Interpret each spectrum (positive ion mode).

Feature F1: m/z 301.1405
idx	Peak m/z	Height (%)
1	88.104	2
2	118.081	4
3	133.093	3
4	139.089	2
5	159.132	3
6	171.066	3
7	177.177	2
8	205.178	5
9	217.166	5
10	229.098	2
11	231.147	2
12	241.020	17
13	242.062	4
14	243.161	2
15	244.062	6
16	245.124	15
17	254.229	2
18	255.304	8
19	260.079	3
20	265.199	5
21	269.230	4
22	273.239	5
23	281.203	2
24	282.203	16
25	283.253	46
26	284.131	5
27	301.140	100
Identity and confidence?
Ion formula probably C16H22NaO4+. This ion alone may not settle the call. Retention 4.7 min.

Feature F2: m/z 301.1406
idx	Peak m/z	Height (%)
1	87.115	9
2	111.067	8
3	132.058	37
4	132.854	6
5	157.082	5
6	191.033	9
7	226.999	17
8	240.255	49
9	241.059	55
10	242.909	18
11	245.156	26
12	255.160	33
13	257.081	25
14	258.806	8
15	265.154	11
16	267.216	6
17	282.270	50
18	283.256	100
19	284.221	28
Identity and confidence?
Ion formula probably C16H22NaO4+. A better scan would help confirm this. Retention 5.5 min.

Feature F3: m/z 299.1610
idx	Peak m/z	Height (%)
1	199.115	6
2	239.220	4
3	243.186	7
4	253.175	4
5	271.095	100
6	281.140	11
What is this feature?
Ion formula C17H24NaO3+; adduct and structure open. This ion alone may not settle the call. Much of the strong signal is not assigned to this ion. Retention 5.1 min.

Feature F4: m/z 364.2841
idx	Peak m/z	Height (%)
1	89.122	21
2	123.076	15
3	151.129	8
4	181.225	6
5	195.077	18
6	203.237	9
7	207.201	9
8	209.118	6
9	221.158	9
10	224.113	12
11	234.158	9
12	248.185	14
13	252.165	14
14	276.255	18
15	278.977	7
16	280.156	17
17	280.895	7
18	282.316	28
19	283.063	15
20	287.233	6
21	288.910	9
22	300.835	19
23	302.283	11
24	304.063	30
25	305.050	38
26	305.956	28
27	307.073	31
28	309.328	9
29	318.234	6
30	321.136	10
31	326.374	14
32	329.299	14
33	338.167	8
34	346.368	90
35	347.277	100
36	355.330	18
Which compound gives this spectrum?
Ion formula probably C22H38NO3+. A better scan would help confirm this. Much of the strong signal is not assigned to this ion. Retention 5.1 min.

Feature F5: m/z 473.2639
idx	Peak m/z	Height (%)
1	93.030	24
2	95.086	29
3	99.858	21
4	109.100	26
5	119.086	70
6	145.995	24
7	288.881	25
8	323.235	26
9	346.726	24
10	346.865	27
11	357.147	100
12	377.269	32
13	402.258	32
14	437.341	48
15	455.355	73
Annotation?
By mass alone: 119.086 C9H11+, 95.086 C7H11+. No formula scored well. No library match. Retention 4.9 min.

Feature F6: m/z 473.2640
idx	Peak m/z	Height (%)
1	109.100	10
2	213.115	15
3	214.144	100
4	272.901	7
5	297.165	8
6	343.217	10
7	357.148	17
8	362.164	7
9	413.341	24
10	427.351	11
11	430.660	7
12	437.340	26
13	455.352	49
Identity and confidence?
Ion formula probably C26H37N2O6+. A better scan would help confirm this. Retention 5.4 min.

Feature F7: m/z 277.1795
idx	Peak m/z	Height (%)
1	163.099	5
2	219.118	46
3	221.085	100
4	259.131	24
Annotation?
Ion formula C17H25O3+; adduct and structure open. A better scan would help confirm this. Much of the strong signal is not assigned to this ion. Retention 5.0 min.

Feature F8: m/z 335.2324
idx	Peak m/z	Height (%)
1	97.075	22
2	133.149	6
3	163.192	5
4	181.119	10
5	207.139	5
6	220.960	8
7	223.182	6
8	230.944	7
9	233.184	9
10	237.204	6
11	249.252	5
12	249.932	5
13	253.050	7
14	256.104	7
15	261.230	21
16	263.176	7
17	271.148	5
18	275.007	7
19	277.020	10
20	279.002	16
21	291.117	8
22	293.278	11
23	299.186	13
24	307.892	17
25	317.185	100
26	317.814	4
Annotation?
Ion formula probably C19H31N2O3+. A better scan would help confirm this. Much of the strong signal is not assigned to this ion. Retention 5.3 min.

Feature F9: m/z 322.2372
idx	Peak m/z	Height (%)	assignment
1	116.919	5
2	136.112	5	C9H14N+ (C10H18O3 lost)
3	199.895	5
4	251.164	100	C15H23O3+ (C4H9N lost)
5	252.168	18
6	307.265	5
What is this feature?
Ion formula probably C19H32NO3+. A better scan would help confirm this. Estimated probability 0.88. Retention 5.1 min.

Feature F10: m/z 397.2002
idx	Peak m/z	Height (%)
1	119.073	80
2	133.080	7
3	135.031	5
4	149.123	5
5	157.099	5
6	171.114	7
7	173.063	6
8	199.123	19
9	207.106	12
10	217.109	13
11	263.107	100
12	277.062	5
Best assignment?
Ion formula C24H29O5+; adduct and structure open. A better scan would help confirm this. Retention 5.8 min.

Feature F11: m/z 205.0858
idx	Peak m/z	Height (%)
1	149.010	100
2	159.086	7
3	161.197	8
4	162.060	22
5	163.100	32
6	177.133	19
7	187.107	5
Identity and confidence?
Ion formula probably C12H13O3+. A better scan would help confirm this. Much of the strong signal is not assigned to this ion. Retention 5.0 min.

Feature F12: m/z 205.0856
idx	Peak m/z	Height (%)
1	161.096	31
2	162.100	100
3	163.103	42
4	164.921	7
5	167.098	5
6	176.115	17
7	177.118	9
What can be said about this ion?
Ion formula probably C12H13O3+. A better scan would help confirm this. Retention 5.3 min.

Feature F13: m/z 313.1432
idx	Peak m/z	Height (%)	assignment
1	91.054	100	C7H7+
2	95.085	19	C7H11+
3	97.101	9	C7H13+
4	109.101	11	C8H13+
5	111.045	8	C6H7O2+
6	128.954	6
7	149.023	63	C8H5O3+ (C11H16O lost)
8	189.042	4
9	199.075	6	C13H11O2+ (C6H10O2 lost)
10	229.219	5
11	255.889	10
12	257.247	27
13	271.125	5
14	271.166	16
Best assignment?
[M+H]+ of C19H20O4; a weak lead is Benzyl butyl phthalate, CCCCOC(=O)c1ccccc1C(=O)OCc1ccccc1 or something close to it. Estimated probability 0.51. Retention 5.6 min.
Structure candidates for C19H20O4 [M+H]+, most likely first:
  51% Benzyl butyl phthalate, CCCCOC(=O)c1ccccc1C(=O)OCc1ccccc1
  49% something else

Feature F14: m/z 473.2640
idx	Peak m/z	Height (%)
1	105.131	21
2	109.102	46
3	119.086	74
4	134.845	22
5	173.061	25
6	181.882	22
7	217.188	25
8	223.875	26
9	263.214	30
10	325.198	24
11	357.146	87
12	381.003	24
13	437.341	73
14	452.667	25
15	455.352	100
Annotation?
By mass alone: 119.086 C9H11+, 109.102 C8H13+. No formula scored well. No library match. Retention 4.7 min.

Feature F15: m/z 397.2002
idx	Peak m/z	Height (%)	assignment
1	95.049	6	C6H7O+
2	101.023	11	C4H5O3+
3	107.085	9	C8H11+
4	111.044	5	C6H7O2+
5	119.085	100	C9H11+
6	129.055	5	C6H9O3+
7	133.065	22	C9H9O+
8	135.080	46	C9H11O+
9	145.101	4	C11H13+
10	149.096	6	C10H13O+
11	171.117	5	C13H15+
12	199.112	7	C14H15O+ (C10H14O4 lost)
13	207.102	33	C12H15O3+ (C12H14O2 lost)
14	263.128	6	C15H19O4+ (C9H10O lost)
Best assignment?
Ion formula probably C24H29O5+. Estimated probability 0.58. Retention 5.8 min.
Structure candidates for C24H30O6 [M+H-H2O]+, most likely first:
  10% Dimethyldibenzylidene sorbitol, Cc1ccc(C2OC3COC(c4ccc(C)c(C)c4)OC3C(C(O)CO)O2)cc1C
  3% Cc1cc(C)cc(C2OC3COC(c4cc(C)cc(C)c4)OC3C(C(O)CO)O2)c1
  87% something else

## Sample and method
Organism or sample type: Homo sapiens
Preparation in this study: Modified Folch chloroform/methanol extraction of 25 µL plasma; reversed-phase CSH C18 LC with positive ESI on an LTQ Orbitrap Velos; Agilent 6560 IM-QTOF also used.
Material: plasma
Method: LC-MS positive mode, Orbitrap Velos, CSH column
Extract: modified Folch chloroform/methanol
Data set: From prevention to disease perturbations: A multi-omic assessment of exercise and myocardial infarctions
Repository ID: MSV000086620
